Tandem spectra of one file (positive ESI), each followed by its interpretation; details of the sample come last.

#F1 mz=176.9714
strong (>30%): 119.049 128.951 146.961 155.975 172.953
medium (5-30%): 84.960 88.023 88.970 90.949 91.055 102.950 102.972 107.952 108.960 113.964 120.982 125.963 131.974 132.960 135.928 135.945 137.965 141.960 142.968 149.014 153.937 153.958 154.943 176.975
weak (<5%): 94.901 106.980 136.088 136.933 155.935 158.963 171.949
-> Likely inorganic or metal-containing ion. Confidence 0.80. Retention 669 s.

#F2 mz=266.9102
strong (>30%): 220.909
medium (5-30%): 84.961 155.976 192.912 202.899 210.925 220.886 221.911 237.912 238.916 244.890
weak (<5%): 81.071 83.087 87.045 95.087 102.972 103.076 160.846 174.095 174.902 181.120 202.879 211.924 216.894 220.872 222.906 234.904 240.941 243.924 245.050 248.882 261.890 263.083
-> Likely inorganic or metal-containing ion. Confidence 0.80. Retention 669 s.

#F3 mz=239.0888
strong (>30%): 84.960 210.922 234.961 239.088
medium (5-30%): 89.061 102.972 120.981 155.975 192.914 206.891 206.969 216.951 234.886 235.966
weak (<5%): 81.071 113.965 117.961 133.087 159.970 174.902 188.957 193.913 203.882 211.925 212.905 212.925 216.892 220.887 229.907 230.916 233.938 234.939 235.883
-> Likely inorganic or metal-containing ion. Confidence 0.80. Retention 669 s.

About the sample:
Organism listed for the study: Homo sapiens
Instrument: Q Exactive
Preparation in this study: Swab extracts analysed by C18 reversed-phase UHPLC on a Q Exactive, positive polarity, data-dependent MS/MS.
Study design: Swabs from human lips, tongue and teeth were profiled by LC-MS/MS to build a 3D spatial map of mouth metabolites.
Sample metadata: method: C18 RP-UHPLC, Q Exactive, positive mode
Data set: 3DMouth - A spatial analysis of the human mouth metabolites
Tags: Human, Swab, Mouth, Teeth
